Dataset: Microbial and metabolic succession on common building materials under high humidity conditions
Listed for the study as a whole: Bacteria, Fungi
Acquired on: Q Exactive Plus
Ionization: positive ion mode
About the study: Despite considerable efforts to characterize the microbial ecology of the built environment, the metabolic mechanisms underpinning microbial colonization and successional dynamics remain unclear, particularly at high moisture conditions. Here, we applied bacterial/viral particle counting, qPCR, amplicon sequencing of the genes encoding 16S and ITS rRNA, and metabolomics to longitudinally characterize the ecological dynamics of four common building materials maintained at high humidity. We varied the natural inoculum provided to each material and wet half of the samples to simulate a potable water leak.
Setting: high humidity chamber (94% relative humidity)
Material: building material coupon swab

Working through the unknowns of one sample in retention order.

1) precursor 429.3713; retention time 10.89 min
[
57.0707	81 "C4H9+"
67.0548	99 "C5H7+"
69.0704	74 "C5H9+"
71.0859	108 "C5H11+"
71.9897	59
81.0702	332 "C6H9+"
95.0859	299 "C7H11+"
98.9842	251
109.1016	129 "C8H13+"
113.9352	57
123.1169	141 "C9H15+"
135.1164	65 "C10H15+"
145.1007	65 "C11H13+"
155.0100	801
157.1006	93 "C12H13+"
175.1117	303 "C12H15O+"
200.9907	68
313.2727	490
314.2773	103
393.3512	83 "C29H45+"
411.3627	247 "C29H47O+"
429.3728	999 "precursor"
]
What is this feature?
C29H49O2+; most likely C29H48O2 as [M+H]+. No structure assigned. Class: Steroids and steroid derivatives.
Candidates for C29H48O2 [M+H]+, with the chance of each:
  CCC(CCC(C)C1CCC2C3C(=O)C=C4CC(O)CCC4(C)C3CCC12C)C(C)C, p=0.18
  6alpha-hydroxystigmast-4-en-3-one, CCC(CCC(C)C1CCC2C3CC(O)C4=CC(=O)CCC4(C)C3CCC12C)C(C)C, p=0.08
  CCC(CCC(C)C1CCC2C3C(C=O)=C4CC(O)CCC4(C)C3CCC12C)C(C)C, p=0.04
  other, p=0.70

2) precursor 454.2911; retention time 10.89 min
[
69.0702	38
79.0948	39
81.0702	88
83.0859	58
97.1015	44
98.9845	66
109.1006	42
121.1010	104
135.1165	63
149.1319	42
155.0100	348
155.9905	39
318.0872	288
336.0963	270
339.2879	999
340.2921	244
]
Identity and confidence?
By mass alone: 135.1165 C10H15+, 121.1010 C9H13+, 83.0859 C6H11+, 81.0702 C6H9+.

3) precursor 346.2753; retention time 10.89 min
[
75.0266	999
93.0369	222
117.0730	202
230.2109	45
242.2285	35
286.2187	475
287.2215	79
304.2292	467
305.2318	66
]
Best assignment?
Tentative formulas, best first: C19H40NO2S+ (79% of fragment height). Precursor loses C3H6 to 304.2292.

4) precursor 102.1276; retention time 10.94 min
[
58.0657	52 "C3H8N+"
59.0734	9
60.0450	14
72.0809	11 "C4H10N+"
74.0603	26
74.0969	131 "C4H12N+"
75.9220	10
102.1278	999 "precursor"
]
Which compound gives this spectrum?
C6H16N+; most likely C6H15N as [M+H]+. No structure assigned.
Candidates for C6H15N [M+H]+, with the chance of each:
  Triethylamine, CCN(CC)CC, p=0.57
  other, p=0.43

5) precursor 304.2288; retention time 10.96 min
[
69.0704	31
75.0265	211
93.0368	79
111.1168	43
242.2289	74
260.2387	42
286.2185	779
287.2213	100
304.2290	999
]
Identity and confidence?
Tentative formulas, best first: C16H34NO2S+ (81% of fragment height). Precursor loses H2O to 286.2185. By mass alone: 111.1168 C8H15+.

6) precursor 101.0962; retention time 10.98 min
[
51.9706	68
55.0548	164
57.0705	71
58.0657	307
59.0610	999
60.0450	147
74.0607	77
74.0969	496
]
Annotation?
Tentative composition C6H13O+. A better scan would help confirm this. Much of the strong signal is not assigned to this ion.

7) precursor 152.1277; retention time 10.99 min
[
59.0498	188 "C3H7O+"
73.0653	999 "C4H9O+"
88.0047	55
89.0599	591 "C4H9O2+"
90.0636	31
117.0911	153 "C6H13O2+"
135.1012	364 "C6H15O3+"
]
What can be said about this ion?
[M+NH4]+ of C6H14O3, probably 2-(2-Ethoxyethoxy)ethanol, CCOCCOCCO.
Candidates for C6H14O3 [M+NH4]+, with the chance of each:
  2-(2-Ethoxyethoxy)ethanol, CCOCCOCCO, p=0.81
  other, p=0.19

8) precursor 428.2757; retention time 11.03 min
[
57.0704	62 "C4H9+"
63.9847	36
67.0546	73 "C5H7+"
69.0703	57 "C5H9+"
81.0703	174 "C6H9+"
83.0858	79 "C6H11+"
85.1014	56 "C6H13+"
95.0857	259 "C7H11+"
98.9844	186 "H4O4P+"
109.1012	80 "C8H13+"
123.1168	55 "C9H15+"
155.0099	999 "C3H8O5P+"
173.0198	45 "C3H10O6P+"
189.1269	45 "C13H17O+"
201.1655	45
313.2716	644
314.2768	55
]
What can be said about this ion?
Probably LPA 16:0, C19H39O7P, as [M+NH4]+.

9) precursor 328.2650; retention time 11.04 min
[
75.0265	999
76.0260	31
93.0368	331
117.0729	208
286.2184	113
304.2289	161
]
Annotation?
Tentative formulas, best first: C19H38NOS+ (66% of fragment height). Precursor loses C3H6 to 286.2184.

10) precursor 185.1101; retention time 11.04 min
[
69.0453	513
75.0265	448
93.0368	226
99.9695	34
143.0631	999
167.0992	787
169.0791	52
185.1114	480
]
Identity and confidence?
Precursor loses H2O to 167.0992, C3H6 to 143.0631. By mass alone: 69.0453 C3H5N2+.

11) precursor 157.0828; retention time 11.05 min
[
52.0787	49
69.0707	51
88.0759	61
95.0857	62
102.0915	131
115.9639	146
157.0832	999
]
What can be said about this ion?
Tentative composition C6H14NaO3+.

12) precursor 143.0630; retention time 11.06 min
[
55.0549	55 "C4H7+"
69.0452	461 "C3H5N2+"
69.0704	60 "C5H9+"
71.0497	45
75.0264	232 "C3H7S+"
97.1013	98
125.0962	59
136.9315	45
143.0631	999 "precursor"
]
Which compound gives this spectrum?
Tentative composition C6H11N2S+.
Candidates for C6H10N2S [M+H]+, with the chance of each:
  3-imidazol-1-ylpropane-1-thiol, SCCCn1ccnc1, p=0.46
  other, p=0.54

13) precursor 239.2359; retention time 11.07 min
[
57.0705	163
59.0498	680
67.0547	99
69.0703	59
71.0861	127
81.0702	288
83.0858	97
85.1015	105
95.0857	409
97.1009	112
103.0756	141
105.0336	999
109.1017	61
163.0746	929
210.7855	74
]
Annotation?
Composition C16H31O+; not identified further.

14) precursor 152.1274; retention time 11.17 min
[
59.0498	200 "C3H7O+"
73.0653	999 "C4H9O+"
88.0049	47
89.0600	620 "C4H9O2+"
95.1329	31
115.9643	38
117.0913	237 "C6H13O2+"
135.1014	318 "C6H15O3+"
]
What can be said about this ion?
[M+NH4]+ of C6H14O3, probably 2-(2-Ethoxyethoxy)ethanol, CCOCCOCCO.
Candidates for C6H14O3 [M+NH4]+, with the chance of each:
  2-(2-Ethoxyethoxy)ethanol, CCOCCOCCO, p=0.81
  other, p=0.19

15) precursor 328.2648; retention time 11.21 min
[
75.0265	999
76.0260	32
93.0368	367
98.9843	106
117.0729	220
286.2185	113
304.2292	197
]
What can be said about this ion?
Tentative formulas, best first: C19H38NOS+ (66% of fragment height). Precursor loses C3H6 to 286.2185.

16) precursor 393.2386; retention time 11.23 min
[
50.9208	35
57.0704	228 "C4H9+"
71.0860	118 "C5H11+"
81.0703	125 "C6H9+"
83.0860	73 "C6H11+"
85.1015	63 "C6H13+"
95.0858	299 "C7H11+"
98.9844	283 "H4O4P+"
109.1012	271 "C8H13+"
149.0232	216 "C8H5O3+"
150.0257	73
155.0098	999 "C3H8O5P+"
205.0472	53
350.1829	53
353.2646	472
390.4205	59
]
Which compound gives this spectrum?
Composition C19H38O6P+; not identified further.
